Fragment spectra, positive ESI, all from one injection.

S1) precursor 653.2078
strong (>30%): 97.0288 [C5H5O2+] 165.0545 [C9H9O3+] 195.0648 [C10H11O4+] 261.0753 [C14H13O5+]
medium (5-30%): 131.0479 135.0439 [C8H7O2+] 166.0574 196.0677 205.0856 [C12H13O3+] 233.0800 [C13H13O4+] 262.0788 279.0862 [C14H15O6+] 297.0969 [C14H17O7+]
weak (<5%): 98.0318 177.0546
Result: [M+H]+ of C30H36O16; a weak lead is COc1ccc(C(=O)OCC2(O)COC(OCC3OC(Oc4cc(O)c5c(c4)CC(C)OC5=O)C(O)C(O)C3O)C2O)cc1OC or something close to it. Likely class: Tannins. Confidence 0.52. RT 274 s.
Chance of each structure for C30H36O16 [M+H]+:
0.40 COc1ccc(C(=O)OCC2(O)COC(OCC3OC(Oc4cc(O)c5c(c4)CC(C)OC5=O)C(O)C(O)C3O)C2O)cc1OC
0.60 something else

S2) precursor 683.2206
strong (>30%): 97.0290 [C5H5O2+] 195.0648 [C10H11O4+] 225.0754 [C11H13O5+]
medium (5-30%): 165.0557 191.0695 [C11H11O3+] 196.0690 226.0801 263.0896 291.0871 [C15H15O6+]
weak (<5%): 98.0307 135.0438 137.0624 151.0732 221.0794 235.0947 292.0900 309.0971 [C15H17O7+] 327.1086 [C15H19O8+]
Result: [M+H]+ of C31H38O17; a weak lead is COc1cc(C(=O)OCC2(O)COC(OCC3OC(Oc4cc(O)c5c(c4)CC(C)OC5=O)C(O)C(O)C3O)C2O)cc(OC)c1OC or something close to it. Likely class: Tannins. Confidence 0.51. RT 283 s.
Chance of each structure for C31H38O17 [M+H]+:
0.29 COc1cc(C(=O)OCC2(O)COC(OCC3OC(Oc4cc(O)c5c(c4)CC(C)OC5=O)C(O)C(O)C3O)C2O)cc(OC)c1OC
0.71 something else

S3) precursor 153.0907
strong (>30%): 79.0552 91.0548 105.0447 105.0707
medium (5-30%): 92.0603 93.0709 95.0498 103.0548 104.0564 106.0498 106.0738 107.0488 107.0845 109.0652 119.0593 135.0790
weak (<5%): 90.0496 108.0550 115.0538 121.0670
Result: Losses from the precursor: C2H6O to 107.0488. Small ions: 109.0652 C7H9O+, 95.0498 C6H7O+, 91.0548 C7H7+. Possible markers: 91.0548 (benzyl or tropylium). RT 315 s.

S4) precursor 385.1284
strong (>30%): 135.0443 [C8H7O2+]
medium (5-30%): 136.0474 151.0756 [C9H11O2+] 153.0542 [C8H9O3+] 177.0913 [C11H13O2+] 205.0858 [C12H13O3+] 218.0576 233.0797
weak (<5%): 109.0646 [C7H9O+] 146.0727 161.0597 265.0869
Result: Ion C21H21O7+, likely [M+H]+ of C21H20O7; structure open. Confidence 0.83. RT 271 s.

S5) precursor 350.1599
strong (>30%): 151.0749 [C9H11O2+]
medium (5-30%): 95.0870 105.0700 [C8H9+] 109.0651 [C7H9O+] 123.0808 [C8H11O+] 133.0645 [C9H9O+] 135.0398 152.0803 165.0540 [C9H9O3+]
weak (<5%): 81.0694
Result: Best ion formula, uncertain: C18H24NO6+. Confidence 0.66. RT 312 s.

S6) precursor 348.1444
strong (>30%): 132.0810 [C9H10N+] 165.0553 [C9H9O3+] 166.0861 [C9H12NO2+]
medium (5-30%): 93.0701 [C7H9+] 120.0801 [C8H10N+] 121.0641 [C8H9O+] 121.0894 133.0622 133.0835 135.0435 [C8H7O2+] 138.0916 [C8H12NO+] 148.0749 [C9H10NO+] 149.0834 [C9H11NO+•] 166.0585 167.0881
weak (<5%): 103.0588 105.0439 105.0717 122.0651 134.0673 137.0572 150.0906 151.0807
Result: Best ion formula, uncertain: C18H22NO6+. Confidence 0.73. RT 279 s.

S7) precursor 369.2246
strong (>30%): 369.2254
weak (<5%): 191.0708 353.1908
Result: The ion is C18H34NaO6+. Another ion of the same compound would help confirm this. RT 305 s.

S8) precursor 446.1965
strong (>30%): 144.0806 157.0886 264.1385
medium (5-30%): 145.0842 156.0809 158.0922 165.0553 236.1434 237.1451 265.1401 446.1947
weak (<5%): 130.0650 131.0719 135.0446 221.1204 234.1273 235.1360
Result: Small ions: 156.0809 C11H10N+, 144.0806 C10H10N+. RT 301 s.

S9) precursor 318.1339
strong (>30%): 132.0805 [C9H10N+] 135.0444 [C8H7O2+] 166.0858 [C9H12NO2+]
medium (5-30%): 120.0807 [C8H10N+] 121.0637 121.0864 [C5H13O3+] 136.0471 138.0916 [C8H12NO+] 148.0751 [C9H10NO+] 149.0833 [C9H11NO+•]
weak (<5%): 106.0650 [C7H8N+] 133.0857
Result: Best ion formula, uncertain: C17H20NO5+. Confidence 0.73. RT 296 s.

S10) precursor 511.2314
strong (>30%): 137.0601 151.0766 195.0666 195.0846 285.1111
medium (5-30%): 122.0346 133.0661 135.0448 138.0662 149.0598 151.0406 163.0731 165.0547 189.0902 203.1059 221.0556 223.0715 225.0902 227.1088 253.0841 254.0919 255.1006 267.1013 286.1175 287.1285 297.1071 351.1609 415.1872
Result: Small ions: 137.0601 C8H9O2+, 122.0346 C5H4N3O+. RT 281 s.

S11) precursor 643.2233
strong (>30%): 97.0289 [C5H5O2+] 165.0544 [C9H9O3+]
medium (5-30%): 166.0581 185.0803 [C9H13O4+] 195.0651 [C10H11O4+] 233.0805 [C13H13O4+] 261.0753 [C14H13O5+] 263.0909 [C14H15O5+] 279.0857 [C14H15O6+]
weak (<5%): 183.0654 [C9H11O4+] 205.0858 262.0795 297.0977 [C14H17O7+]
Result: [M+H]+ of C29H38O16; a weak lead is COc1ccc(C(=O)OCC2(O)COC(OCC3OC(Oc4cc(OC)c(OC)c(OC)c4)C(O)C(O)C3O)C2O)cc1OC or something close to it. Confidence 0.52. RT 266 s.
Chance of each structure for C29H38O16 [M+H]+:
0.28 COc1ccc(C(=O)OCC2(O)COC(OCC3OC(Oc4cc(OC)c(OC)c(OC)c4)C(O)C(O)C3O)C2O)cc1OC
0.72 something else

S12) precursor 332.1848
strong (>30%): 135.0445 [C8H7O2+] 182.1536 [C11H20NO+]
medium (5-30%): 98.9748 136.0479 137.0573 165.0558 219.0154 237.0283
weak (<5%): 88.0772 95.0873 97.0288 [C5H5O2+] 105.0708 119.0850 [C9H11+] 125.0610 134.9993 149.0581 151.0757 [C9H11O2+] 153.0555 158.9964 183.1563 201.0073 211.0258 245.0347 271.0468 283.0473 332.1844 [C19H26NO4+ (precursor)]
Result: Best ion formula, uncertain: C19H26NO4+. Confidence 0.80. RT 270 s.

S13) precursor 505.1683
strong (>30%): 505.1677 [C23H30NaO11+ (precursor)]
medium (5-30%): 133.0647 [C9H9O+] 135.0444 [C8H7O2+] 151.0752 [C9H11O2+] 191.0689 203.0515 325.1056 [C17H18NaO5+] 353.1204 [C15H22NaO8+] 354.1221 359.0815
weak (<5%): 105.0706 [C8H9+] 123.0814 [C8H11O+] 136.0478 165.0554 [C9H9O3+] 185.0422 [C6H10NaO5+] 225.0441 227.0236 245.0335 267.0515 269.0324 287.0444 337.0884 [C14H18NaO8+] 341.0673 343.1153 [C17H20NaO6+] 360.0836 371.0627 377.0904 401.0929
Result: [M+Na]+ of C23H30O11; a weak lead is 6-o-(4-methoxybenzoyl)ajugol, COc1ccc(C(=O)OC2CC(C)(O)C3C(OC4OC(CO)C(O)C(O)C4O)OC=CC23)cc1 or something close to it. Confidence 0.51. RT 263 s.
Chance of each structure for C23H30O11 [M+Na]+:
0.35 6-o-(4-methoxybenzoyl)ajugol, COc1ccc(C(=O)OC2CC(C)(O)C3C(OC4OC(CO)C(O)C(O)C4O)OC=CC23)cc1
0.65 something else

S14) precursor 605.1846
strong (>30%): 135.0439 [C8H7O2+] 605.1838 [C27H34NaO14+ (precursor)]
medium (5-30%): 137.0974 153.0539 [C8H9O3+] 279.0862 [C14H15O6+] 297.0975 [C14H17O7+]
weak (<5%): 97.0297 119.0859 [C9H11+] 121.0286 [C7H5O2+] 136.0489 137.0599 [C8H9O2+] 139.0381 165.0547 [C9H9O3+] 261.0756 [C14H13O5+] 265.0652 283.0840 298.1039 311.0784 320.0886 451.1207 [C19H24NaO11+]
Result: Ion C27H34NaO14+, likely [M+Na]+ of C27H34O14; structure open. Confidence 0.86. RT 272 s.

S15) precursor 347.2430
strong (>30%): 275.2011 [C18H27O2+ (H8O4 lost)] 293.2108 [C18H29O3+ (3 H2O lost)]
medium (5-30%): 81.0705 [C6H9+] 93.0693 [C7H9+] 95.0853 [C7H11+] 105.0699 [C8H9+] 107.0865 109.1017 [C8H13+] 119.0851 [C9H11+] 121.1013 [C9H13+] 131.0844 133.1031 135.1171 [C10H15+] 139.1113 [C9H15O+] 145.1009 [C11H13+] 147.1172 [C11H15+] 149.0952 [C10H13O+] 151.0756 [C9H11O2+] 155.1073 [C9H15O2+] 159.1172 [C12H15+] 167.1064 [C10H15O2+] 173.1302 177.1287 239.1819 247.2047 [C17H27O+] 257.1907 [C18H25O+ (H10O5 lost)] 265.2174 294.2152
Result: Ion C18H35O6+, likely [M+H]+ of C18H34O6; structure open. Confidence 0.98. RT 304 s.
Chance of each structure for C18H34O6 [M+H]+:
0.30 Phloionic acid, O=C(O)CCCCCCCC(O)C(O)CCCCCCCC(=O)O
0.70 something else

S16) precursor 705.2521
strong (>30%): 355.1158 [C18H20NaO6+] 373.1253 [C18H22NaO7+]
medium (5-30%): 151.0761 [C9H11O2+] 173.0563 [C9H10NaO2+] 191.0677 [C9H12NaO3+] 355.2437 356.1193 357.1293 [C18H22NaO6+] 371.1103 [C18H20NaO7+] 371.2096 374.1295
weak (<5%): 165.0903 [C10H13O2+] 221.0799 358.1351 372.1137 375.1292
Result: Best ion formula, uncertain: C36H42NaO13+. Another ion of the same compound would help confirm this. Confidence 0.81. RT 309 s.

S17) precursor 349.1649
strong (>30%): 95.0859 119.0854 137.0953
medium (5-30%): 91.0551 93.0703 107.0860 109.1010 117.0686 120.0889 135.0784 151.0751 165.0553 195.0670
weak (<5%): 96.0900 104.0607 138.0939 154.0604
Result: Small ions: 119.0854 C9H11+, 109.1010 C8H13+, 107.0860 C8H11+, 95.0859 C7H11+, 93.0703 C7H9+. RT 297 s.

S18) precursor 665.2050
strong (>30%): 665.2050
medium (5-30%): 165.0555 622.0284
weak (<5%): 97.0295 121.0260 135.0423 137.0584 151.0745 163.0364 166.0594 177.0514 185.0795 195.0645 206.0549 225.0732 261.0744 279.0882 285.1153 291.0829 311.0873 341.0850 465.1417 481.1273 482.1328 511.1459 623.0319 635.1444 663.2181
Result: The ion is C29H38NaO16+. Another ion of the same compound would help confirm this. RT 267 s.

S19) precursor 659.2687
strong (>30%): 135.0441 [C8H7O2+]
medium (5-30%): 136.0463 137.0596 [C8H9O2+] 153.0545 [C8H9O3+] 279.0859 [C14H15O6+] 297.0966 [C14H17O7+]
weak (<5%): 163.0761 165.0535
Result: [M+H]+ of C34H42O13; a weak lead is COc1ccc(C(=O)OCC2OC(Oc3ccc(CC(CO)C(CO)Cc4ccc(O)c(OC)c4)cc3OC)C(O)C(O)C2O)cc1 or something close to it. Confidence 0.52. RT 288 s.
Chance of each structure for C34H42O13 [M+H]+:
0.39 COc1ccc(C(=O)OCC2OC(Oc3ccc(CC(CO)C(CO)Cc4ccc(O)c(OC)c4)cc3OC)C(O)C(O)C2O)cc1
0.03 COc1ccc(C(=O)OCC2OC(OCC(Cc3ccc(O)c(OC)c3)C(CO)Cc3ccc(O)c(OC)c3)C(O)C(O)C2O)cc1 (in silico)
0.58 something else

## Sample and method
Source given for the study: food metagenome
MS platform: maXis
Method: dilution 5x
Material: lapacho
Title: GFOP - subsets - Qemistree
